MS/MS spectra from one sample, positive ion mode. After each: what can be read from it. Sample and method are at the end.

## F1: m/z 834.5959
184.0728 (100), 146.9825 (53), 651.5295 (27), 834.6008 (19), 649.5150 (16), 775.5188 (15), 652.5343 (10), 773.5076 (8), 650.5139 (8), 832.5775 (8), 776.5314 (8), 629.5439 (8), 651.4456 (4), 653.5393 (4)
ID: Likely the lipid PC 40:6 (C48H84NO8P, [M+H]+). This scan alone may not settle the call. Estimated probability 0.72. Retention 7.5 min.

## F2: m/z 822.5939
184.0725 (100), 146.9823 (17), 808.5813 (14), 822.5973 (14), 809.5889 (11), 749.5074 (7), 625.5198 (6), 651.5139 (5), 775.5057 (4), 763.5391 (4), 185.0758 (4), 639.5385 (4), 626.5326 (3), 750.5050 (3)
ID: Likely formula C47H84NO8P ([M+H]+, ion C47H85NO8P+). Class: Glycerophospholipids. Estimated probability 0.79. Retention 8.2 min.

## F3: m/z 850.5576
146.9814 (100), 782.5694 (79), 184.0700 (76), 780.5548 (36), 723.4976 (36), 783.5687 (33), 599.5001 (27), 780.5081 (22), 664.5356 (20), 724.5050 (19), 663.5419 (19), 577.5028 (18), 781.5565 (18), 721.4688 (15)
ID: Ion formula probably C47H81NO10P+. Estimated probability 0.57. Retention 8.3 min.

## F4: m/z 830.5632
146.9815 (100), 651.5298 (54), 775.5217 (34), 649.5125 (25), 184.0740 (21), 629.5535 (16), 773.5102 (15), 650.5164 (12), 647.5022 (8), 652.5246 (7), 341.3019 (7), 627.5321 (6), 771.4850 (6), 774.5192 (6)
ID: Likely the lipid PC 38:5 (C46H82NO8P, [M+Na]+). This scan alone may not settle the call. Estimated probability 0.87. Retention 8.4 min.

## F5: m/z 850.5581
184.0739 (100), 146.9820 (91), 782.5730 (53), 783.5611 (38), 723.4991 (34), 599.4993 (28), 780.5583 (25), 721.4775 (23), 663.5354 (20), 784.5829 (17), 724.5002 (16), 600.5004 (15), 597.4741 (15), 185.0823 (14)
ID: Ion formula probably C45H82NNaO10P+. Another ion of the same compound would help confirm this. Estimated probability 0.59. Retention 8.5 min.

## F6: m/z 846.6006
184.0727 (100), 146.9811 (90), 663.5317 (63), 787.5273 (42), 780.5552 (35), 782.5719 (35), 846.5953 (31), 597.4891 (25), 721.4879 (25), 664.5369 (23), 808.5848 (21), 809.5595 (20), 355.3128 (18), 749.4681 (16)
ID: Ion formula probably C49H85NO8P+. Estimated probability 0.56. Retention 8.5 min.

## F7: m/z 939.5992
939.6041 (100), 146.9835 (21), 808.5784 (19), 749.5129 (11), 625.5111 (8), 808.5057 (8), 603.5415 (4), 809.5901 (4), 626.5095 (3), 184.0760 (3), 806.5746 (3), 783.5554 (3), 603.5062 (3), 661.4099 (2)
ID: A weak lead: PI 42:6, C51H87O13P, [M+H]+. This scan alone may not settle the call. Estimated probability 0.67. Retention 8.6 min.

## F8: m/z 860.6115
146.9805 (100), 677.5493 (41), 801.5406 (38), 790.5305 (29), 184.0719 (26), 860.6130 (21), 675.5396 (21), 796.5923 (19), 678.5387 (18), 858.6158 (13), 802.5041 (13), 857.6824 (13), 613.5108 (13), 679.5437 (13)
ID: Ion formula probably C50H87NO8P+. Class: Glycerophospholipids. Estimated probability 0.76. Retention 8.8 min.

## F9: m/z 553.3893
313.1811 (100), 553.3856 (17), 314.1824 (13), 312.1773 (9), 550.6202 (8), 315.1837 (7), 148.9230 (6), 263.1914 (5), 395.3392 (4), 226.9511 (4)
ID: Ion formula probably C30H58NaO5S+. Estimated probability 0.71. Retention 8.9 min.
Structure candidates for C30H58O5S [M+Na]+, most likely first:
Didodecyl 3,3'-sulphinylbispropionate, CCCCCCCCCCCCOC(=O)CC[S+]([O-])CCC(=O)OCCCCCCCCCCCC 0.37
none of these 0.63

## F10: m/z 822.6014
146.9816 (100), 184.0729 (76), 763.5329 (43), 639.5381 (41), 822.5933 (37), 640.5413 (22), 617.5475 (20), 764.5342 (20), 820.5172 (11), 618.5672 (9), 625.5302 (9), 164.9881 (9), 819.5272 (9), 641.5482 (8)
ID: Ion formula probably C47H85NO8P+. Class: Glycerophospholipids. Estimated probability 0.76. Retention 8.9 min.

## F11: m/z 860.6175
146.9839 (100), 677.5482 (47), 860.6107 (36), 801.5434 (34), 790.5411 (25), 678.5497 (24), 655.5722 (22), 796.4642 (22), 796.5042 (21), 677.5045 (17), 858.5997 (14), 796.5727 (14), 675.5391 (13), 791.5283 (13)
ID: A weak lead: PC 42:7, C50H86NO8P, [M+H]+. This scan alone may not settle the call. Estimated probability 0.63. Retention 9.1 min.

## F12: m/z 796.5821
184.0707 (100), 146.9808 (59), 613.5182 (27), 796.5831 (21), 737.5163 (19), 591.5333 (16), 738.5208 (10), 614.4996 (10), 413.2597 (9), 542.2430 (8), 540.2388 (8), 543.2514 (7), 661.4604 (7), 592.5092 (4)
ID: Composition C45H83NO8P+; not identified further. Retention 9.2 min.

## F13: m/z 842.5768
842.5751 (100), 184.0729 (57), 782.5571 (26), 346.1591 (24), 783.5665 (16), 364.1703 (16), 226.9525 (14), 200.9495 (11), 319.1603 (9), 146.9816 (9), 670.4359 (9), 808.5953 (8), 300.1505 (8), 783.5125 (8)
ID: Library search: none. No formula scored well. Precursor loses H2S to 808.5953, C2H4O2 to 782.5571. Retention 9.2 min.

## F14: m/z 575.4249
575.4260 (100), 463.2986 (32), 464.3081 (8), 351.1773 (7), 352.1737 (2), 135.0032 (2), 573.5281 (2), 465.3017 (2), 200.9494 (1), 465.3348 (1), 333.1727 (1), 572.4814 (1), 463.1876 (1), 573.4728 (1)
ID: Ion formula probably C33H60NaO6+. This scan alone may not settle the call. Estimated probability 0.69. Retention 9.3 min.
Structure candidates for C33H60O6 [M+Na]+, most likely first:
tris(2-ethylhexyl) cyclohexane-1,2,4-tricarboxylate, CCCCC(CC)COC(=O)C1CCC(C(=O)OCC(CC)CCCC)C(C(=O)OCC(CC)CCCC)C1 0.09
tris(2-ethylhexyl) cyclohexane-1,3,5-tricarboxylate, CCCCC(CC)COC(=O)C1CC(C(=O)OCC(CC)CCCC)CC(C(=O)OCC(CC)CCCC)C1 0.04
tris(6-methylheptyl) cyclohexane-1,2,4-tricarboxylate, CC(C)CCCCCOC(=O)C1CCC(C(=O)OCCCCCC(C)C)C(C(=O)OCCCCCC(C)C)C1 0.04
tris(6-methylheptyl) cyclohexane-1,3,5-tricarboxylate, CC(C)CCCCCOC(=O)C1CC(C(=O)OCCCCCC(C)C)CC(C(=O)OCCCCCC(C)C)C1 0.03
tris(2-ethylhexyl) cyclohexane-1,2,3-tricarboxylate, CCCCC(CC)COC(=O)C1CCCC(C(=O)OCC(CC)CCCC)C1C(=O)OCC(CC)CCCC 0.03
none of these 0.77

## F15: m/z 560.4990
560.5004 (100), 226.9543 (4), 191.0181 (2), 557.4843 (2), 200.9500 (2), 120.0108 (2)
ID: Ion formula probably C36H66NO3+. This scan alone may not settle the call. Retention 9.4 min.

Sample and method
Source given for the study: animalia
Instrument: maXis
Preparation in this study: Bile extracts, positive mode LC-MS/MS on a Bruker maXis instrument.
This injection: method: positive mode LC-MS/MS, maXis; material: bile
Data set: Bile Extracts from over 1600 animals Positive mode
